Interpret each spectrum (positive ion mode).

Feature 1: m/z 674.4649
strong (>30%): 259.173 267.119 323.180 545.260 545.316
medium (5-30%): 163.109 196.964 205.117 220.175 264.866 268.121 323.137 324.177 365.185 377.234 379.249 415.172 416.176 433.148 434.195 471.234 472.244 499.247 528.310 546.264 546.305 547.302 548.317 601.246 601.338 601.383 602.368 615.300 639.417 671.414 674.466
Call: Ion formula probably C39H64NO8+. A better scan would help confirm this. Estimated probability 0.81. Retention time: 7.4 min.

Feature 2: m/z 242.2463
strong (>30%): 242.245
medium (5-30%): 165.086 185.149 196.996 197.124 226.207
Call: The ion is C15H32NO+. A better scan would help confirm this. Retention time: 7.6 min.

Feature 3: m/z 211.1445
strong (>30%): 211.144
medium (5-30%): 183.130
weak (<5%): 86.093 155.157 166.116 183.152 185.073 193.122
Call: Ion formula probably C11H19N2O2+. A better scan would help confirm this. Retention time: 7.6 min.

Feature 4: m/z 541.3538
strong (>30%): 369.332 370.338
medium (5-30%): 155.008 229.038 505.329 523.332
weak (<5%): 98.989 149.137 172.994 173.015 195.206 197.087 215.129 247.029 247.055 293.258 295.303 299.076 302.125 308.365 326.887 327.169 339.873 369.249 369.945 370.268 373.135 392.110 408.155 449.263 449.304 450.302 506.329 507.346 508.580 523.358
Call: Tentatively the lipid LPG 20:0 (C26H53O9P, [M+H]+). Estimated probability 0.58. Retention time: 7.6 min.

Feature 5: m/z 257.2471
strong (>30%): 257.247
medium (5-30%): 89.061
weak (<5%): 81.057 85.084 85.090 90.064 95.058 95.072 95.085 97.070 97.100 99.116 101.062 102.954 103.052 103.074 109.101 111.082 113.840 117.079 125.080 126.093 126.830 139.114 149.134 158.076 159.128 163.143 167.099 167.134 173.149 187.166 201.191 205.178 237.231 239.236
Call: [M+H]+ of C16H32O2; a weak lead is Ethyl myristate, CCCCCCCCCCCCCC(=O)OCC or something close to it. Retention time: 7.7 min.

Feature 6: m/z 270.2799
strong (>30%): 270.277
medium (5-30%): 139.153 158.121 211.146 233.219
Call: Ion formula probably C17H36NO+. A better scan would help confirm this. Retention time: 7.7 min.

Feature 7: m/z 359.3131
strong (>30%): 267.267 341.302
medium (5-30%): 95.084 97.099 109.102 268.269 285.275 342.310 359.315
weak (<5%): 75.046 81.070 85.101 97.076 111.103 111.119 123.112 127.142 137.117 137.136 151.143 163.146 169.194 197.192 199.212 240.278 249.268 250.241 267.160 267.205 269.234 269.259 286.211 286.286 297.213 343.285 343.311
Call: Likely the lipid MG 18:0 (C21H42O4, [M+H]+). Estimated probability 0.75. Retention time: 7.8 min.

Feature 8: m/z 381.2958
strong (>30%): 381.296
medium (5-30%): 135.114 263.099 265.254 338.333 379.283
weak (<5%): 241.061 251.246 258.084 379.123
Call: The ion is C21H42NaO4+. This ion alone may not settle the call. Retention time: 7.8 min.

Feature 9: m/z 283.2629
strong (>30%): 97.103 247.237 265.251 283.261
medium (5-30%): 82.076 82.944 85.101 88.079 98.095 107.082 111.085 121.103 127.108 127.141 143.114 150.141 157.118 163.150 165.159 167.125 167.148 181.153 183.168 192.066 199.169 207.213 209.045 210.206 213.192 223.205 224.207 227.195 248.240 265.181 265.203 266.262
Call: The ion is C18H35O2+. Retention time: 7.8 min.

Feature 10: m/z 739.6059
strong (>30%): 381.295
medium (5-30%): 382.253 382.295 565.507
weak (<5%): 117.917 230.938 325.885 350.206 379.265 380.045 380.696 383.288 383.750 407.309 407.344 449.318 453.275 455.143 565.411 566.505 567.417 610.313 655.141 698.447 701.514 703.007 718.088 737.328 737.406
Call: Ion formula probably C42H84NaO8+. A better scan would help confirm this. Estimated probability 0.78. Retention time: 7.8 min.

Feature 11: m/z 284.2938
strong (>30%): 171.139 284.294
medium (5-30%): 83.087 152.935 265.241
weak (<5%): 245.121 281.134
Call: Ion formula probably C18H38NO+. Retention time: 7.8 min.

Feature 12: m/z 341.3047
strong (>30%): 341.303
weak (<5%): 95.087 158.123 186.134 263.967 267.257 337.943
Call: Ion formula probably C21H41O3+. A better scan would help confirm this. Retention time: 7.9 min.

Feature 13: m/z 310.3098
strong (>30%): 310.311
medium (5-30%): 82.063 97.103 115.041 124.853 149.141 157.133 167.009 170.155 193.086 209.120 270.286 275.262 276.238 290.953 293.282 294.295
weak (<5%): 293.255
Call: Ion formula probably C20H40NO+. A better scan would help confirm this. Retention time: 7.9 min.

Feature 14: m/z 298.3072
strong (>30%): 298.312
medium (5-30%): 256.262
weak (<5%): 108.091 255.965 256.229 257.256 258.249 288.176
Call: Ion C19H40NO+, likely [M+H]+ of C19H39NO; structure open. A better scan would help confirm this. Estimated probability 0.85. Retention time: 8.0 min.

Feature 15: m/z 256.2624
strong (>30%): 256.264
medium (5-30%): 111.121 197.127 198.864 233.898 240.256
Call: The ion is C16H34NO+. A better scan would help confirm this. Retention time: 8.0 min.

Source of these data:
Sample origin: Staphylococcus hominis
Instrument: maXis
Medium: Tryptic Soy Broth
Material: bacterial culture supernatant extract
Setting: healthy human skin isolate
Extract: methanol
Project: Staphylococcus healthy skin isolates
Accession: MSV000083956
